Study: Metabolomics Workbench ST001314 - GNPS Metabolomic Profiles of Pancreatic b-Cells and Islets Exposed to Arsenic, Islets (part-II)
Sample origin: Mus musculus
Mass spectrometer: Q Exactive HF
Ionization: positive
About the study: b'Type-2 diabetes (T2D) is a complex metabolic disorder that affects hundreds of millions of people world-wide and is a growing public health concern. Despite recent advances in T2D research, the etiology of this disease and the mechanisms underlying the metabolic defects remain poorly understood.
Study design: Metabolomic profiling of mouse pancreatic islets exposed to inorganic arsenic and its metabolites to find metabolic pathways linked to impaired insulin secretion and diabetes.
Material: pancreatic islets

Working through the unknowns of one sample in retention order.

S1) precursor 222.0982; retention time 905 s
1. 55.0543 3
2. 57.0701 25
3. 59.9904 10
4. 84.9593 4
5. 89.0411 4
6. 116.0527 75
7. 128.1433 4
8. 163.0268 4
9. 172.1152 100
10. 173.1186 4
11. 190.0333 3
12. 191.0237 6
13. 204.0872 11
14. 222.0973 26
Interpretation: [M+H]+ of C9H19NOS2; best candidate, uncertain: hydroxy N,N-dibutylcarbamodithioate, CCCCN(CCCC)C(=S)SO. Class: Organonitrogen compounds. Estimated probability 0.59.
Ranked candidates for C9H19NOS2 [M+H]+: 0.59 hydroxy N,N-dibutylcarbamodithioate, CCCCN(CCCC)C(=S)SO; 0.41 other
Annotated peaks: m/z 57.0701 C4H9+; m/z 59.9904 CH2NS+; m/z 116.0527 C5H10NS+; m/z 172.1152 C9H18NS+; m/z 204.0872 C9H18NS2+; m/z 222.0973 C9H20NOS2+ precursor

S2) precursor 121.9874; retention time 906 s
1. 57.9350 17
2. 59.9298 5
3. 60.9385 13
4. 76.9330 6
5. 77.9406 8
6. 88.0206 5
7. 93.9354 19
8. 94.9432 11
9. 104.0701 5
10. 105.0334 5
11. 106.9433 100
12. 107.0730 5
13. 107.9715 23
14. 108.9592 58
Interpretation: Likely inorganic or metal-containing ion. Estimated probability 0.80.

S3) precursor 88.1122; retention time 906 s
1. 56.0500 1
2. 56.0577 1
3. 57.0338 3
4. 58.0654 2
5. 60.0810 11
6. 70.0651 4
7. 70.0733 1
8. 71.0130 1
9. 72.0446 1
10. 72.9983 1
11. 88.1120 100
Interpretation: C5H14N+; most likely C5H13N as [M+H]+. No structure assigned. Class: Organonitrogen compounds. Estimated probability 0.89.
Ranked candidates for C5H13N [M+H]+: 0.19 N-ethylpropan-1-amine, CCCNCC; 0.10 N,N-Diethylmethylamine, CCN(C)CC; 0.04 N-ethylpropan-2-amine, CCNC(C)C; 0.04 Isoamylamine, CC(C)CCN; 0.04 Pentylamine, CCCCCN; 0.59 other
Annotated peaks: m/z 58.0654 C3H8N+; m/z 60.0810 C3H10N+; m/z 88.1120 C5H14N+ precursor

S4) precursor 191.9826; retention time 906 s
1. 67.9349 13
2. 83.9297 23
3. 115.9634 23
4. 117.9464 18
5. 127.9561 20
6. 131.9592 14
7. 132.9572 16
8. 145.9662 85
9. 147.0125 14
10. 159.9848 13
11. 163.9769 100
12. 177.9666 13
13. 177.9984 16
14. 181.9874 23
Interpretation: Likely inorganic or metal-containing ion. Estimated probability 0.80.

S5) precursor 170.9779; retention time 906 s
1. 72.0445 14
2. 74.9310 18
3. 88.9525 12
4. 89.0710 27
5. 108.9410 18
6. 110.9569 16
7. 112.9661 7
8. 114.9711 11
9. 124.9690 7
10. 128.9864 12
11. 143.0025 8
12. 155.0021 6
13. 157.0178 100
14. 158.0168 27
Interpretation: Losses from the precursor: C2H4O2 to 110.9569. Formula: undetermined. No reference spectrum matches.

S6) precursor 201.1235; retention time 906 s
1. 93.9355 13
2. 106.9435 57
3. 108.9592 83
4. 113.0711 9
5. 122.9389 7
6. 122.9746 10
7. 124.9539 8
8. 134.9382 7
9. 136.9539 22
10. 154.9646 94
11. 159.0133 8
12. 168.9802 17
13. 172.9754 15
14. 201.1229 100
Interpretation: Likely inorganic or metal-containing ion. Estimated probability 0.80.

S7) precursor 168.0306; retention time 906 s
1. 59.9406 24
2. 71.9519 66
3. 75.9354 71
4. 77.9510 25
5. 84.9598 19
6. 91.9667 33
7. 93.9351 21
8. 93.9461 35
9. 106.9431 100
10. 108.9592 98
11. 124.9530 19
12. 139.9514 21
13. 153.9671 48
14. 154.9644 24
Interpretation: Likely inorganic or metal-containing ion. Estimated probability 0.80.

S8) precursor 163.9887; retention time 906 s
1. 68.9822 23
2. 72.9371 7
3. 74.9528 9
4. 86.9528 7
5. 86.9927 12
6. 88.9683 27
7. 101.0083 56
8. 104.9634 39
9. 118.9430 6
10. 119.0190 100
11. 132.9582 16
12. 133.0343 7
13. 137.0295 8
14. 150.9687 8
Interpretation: Likely inorganic or metal-containing ion. Estimated probability 0.80.

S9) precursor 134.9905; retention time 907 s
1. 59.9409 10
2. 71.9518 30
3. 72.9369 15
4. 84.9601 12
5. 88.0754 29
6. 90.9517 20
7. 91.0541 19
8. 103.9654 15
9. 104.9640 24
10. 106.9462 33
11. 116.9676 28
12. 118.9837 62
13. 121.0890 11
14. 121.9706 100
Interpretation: Likely inorganic or metal-containing ion. Estimated probability 0.80.

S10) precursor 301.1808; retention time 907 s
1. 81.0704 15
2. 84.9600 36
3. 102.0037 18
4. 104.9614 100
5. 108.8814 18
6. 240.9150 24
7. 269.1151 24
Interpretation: Tentative composition C19H25O3+. This scan alone may not settle the call.

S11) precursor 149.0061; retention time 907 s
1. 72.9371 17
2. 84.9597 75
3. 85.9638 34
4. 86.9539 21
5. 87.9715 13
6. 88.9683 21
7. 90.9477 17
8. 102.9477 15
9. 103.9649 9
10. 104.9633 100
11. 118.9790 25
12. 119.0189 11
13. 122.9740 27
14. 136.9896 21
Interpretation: Likely inorganic or metal-containing ion. Estimated probability 0.80.

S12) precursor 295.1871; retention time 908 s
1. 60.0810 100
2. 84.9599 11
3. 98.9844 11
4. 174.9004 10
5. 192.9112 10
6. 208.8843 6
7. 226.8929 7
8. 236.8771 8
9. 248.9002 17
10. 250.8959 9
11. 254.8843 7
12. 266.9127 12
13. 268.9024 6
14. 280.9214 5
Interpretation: Tentative composition C12H27N2O6+. The call may need more than this one scan. Estimated probability 0.69.
Ranked candidates for C12H23NO6 [M+NH4]+: 0.06 CCC(C)OC1OC(CO)C(O)C(O)C1NC(C)=O; 0.06 CCCCOC1OC(CO)C(O)C(O)C1NC(C)=O; 0.05 tert-Butyl 2-acetamido-2-deoxy-b-glucopyranoside, CC(=O)NC1C(OC(C)(C)C)OC(CO)C(O)C1O; 0.83 other
Annotated peaks: m/z 60.0810 C3H10N+

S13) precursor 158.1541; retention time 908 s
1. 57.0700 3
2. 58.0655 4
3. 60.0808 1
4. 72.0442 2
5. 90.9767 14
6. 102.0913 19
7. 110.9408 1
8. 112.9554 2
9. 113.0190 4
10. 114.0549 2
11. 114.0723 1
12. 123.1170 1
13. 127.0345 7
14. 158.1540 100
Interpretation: Tentative composition C9H20NO+. Estimated probability 0.67.
Annotated peaks: m/z 57.0700 C4H9+; m/z 58.0655 C3H8N+; m/z 60.0808 C3H10N+; m/z 72.0442 C3H6NO+; m/z 102.0913 C5H12NO+; m/z 123.1170 C9H15+; m/z 158.1540 C9H20NO+ precursor

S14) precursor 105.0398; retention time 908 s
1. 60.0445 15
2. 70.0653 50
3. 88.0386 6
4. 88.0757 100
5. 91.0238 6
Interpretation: Formula: undetermined. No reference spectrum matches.

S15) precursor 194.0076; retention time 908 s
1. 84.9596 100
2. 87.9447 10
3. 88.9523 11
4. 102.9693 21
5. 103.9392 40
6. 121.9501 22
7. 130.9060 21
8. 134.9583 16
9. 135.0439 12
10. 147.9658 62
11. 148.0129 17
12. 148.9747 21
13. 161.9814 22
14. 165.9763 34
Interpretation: Likely inorganic or metal-containing ion. Estimated probability 0.80.
